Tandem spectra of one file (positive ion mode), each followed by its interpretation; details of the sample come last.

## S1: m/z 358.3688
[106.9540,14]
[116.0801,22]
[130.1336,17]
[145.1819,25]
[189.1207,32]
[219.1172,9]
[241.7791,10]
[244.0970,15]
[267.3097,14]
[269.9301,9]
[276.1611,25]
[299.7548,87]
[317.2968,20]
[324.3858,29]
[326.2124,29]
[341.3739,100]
Tentative composition C22H48NO2+. Much of the strong signal is not assigned to this ion. tR 24.3 min.

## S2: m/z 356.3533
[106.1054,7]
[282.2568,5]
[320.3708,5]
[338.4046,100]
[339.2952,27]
Ion formula C22H46NO2+; adduct and structure open. Much of the strong signal is not assigned to this ion. tR 24.2 min.

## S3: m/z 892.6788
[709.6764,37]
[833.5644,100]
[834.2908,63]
Ion formula C50H96NNaO8P+; adduct and structure open. This scan alone may not settle the call. Much of the strong signal is not assigned to this ion. tR 24.3 min.

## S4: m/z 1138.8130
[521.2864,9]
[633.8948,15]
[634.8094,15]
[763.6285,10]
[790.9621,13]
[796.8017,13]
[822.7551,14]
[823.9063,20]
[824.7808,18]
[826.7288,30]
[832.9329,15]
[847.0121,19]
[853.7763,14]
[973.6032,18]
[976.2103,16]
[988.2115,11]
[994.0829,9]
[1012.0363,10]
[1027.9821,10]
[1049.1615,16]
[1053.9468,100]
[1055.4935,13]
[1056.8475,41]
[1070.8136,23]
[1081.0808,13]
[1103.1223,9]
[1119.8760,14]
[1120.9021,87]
Tentative composition C60H114NO18+. The selected precursor is its M+2 isotope peak. tR 23.9 min.

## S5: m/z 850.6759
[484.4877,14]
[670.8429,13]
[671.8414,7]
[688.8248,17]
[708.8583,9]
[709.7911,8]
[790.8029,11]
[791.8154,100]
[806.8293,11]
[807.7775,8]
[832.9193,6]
Tentative composition C48H93NNaO9+. This ion alone may not settle the call. tR 24.3 min.

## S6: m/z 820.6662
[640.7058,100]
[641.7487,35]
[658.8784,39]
Tentative composition C47H91NNaO8+. This ion alone may not settle the call. tR 24.1 min.

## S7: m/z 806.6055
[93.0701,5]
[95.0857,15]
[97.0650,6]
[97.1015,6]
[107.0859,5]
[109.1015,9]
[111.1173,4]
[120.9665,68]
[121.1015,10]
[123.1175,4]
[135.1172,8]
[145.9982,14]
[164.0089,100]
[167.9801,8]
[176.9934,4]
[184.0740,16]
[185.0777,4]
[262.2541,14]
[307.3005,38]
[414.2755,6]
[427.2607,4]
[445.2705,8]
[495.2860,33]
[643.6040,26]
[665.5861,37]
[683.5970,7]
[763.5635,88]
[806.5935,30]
Assigned ions: 763.5635 C43H81NaO7P+, 307.3005 C21H39O+, 164.0089 C2H8NNaO4P+. Tentative composition C45H86NNaO7P+. Likely class: Glycerophospholipids. Confidence 0.65. tR 24.3 min.

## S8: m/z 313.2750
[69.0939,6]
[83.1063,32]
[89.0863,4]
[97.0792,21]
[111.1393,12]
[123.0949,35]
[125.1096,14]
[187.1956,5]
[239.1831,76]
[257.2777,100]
Tentative composition C19H37O3+. This scan alone may not settle the call. Much of the strong signal is not assigned to this ion. tR 24.4 min.

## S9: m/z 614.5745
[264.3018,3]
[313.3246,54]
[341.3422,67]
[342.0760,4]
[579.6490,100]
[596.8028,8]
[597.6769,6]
Tentative composition C37H76NO5+. This scan alone may not settle the call. Much of the strong signal is not assigned to this ion. tR 24.4 min.

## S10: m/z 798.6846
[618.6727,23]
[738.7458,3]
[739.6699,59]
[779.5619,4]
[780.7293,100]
Tentative composition C47H92NO8+. This scan alone may not settle the call. tR 24.2 min.

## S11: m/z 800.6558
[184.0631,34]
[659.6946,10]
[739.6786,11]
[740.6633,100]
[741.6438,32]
Tentative composition C46H91NO7P+. This scan alone may not settle the call. tR 24.0 min.

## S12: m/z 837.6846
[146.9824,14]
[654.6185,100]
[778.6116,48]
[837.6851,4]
Fragments: 778.6116 C44H86NNaO6P+, 654.6185 C42H81NNaO2+, 146.9824 C2H5NaO4P+. Probably SM 42:1;O2, C47H95N2O6P, as [M+Na]+. Confidence 0.83. tR 24.4 min.

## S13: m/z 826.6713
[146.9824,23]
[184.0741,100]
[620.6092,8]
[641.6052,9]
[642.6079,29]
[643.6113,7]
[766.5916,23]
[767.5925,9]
Peaks explained: 641.6052 C47H77+, 184.0741 C5H15NO4P+. C48H93NO7P+; most likely C48H92NO7P as [M+H]+. No structure assigned. Likely class: Glycerophospholipids. Confidence 0.89. tR 24.0 min.

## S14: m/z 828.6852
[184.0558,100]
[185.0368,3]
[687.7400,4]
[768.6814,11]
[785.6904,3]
Tentative composition C48H95NO7P+. This scan alone may not settle the call. Much of the strong signal is not assigned to this ion. tR 24.1 min.

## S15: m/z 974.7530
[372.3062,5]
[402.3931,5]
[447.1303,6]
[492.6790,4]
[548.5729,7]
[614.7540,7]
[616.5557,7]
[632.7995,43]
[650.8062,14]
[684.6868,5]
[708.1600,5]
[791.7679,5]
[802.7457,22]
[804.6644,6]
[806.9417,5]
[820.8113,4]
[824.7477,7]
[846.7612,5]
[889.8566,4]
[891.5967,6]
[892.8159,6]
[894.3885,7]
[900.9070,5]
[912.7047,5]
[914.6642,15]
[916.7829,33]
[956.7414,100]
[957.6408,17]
Fragment formulas: 956.7414 C54H102NO12+, 684.6868 C43H90NO4+. Probably Hex2Cer 42:1;O2, C54H103NO13, as [M+H]+. Confidence 0.75. tR 24.1 min.

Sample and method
Source: Homo sapiens
Instrument: LTQ Orbitrap Velos
Material: cells
Strain: HEK293T
Treatment: viral protein orf7b plasmid
Time: 48 h
Project: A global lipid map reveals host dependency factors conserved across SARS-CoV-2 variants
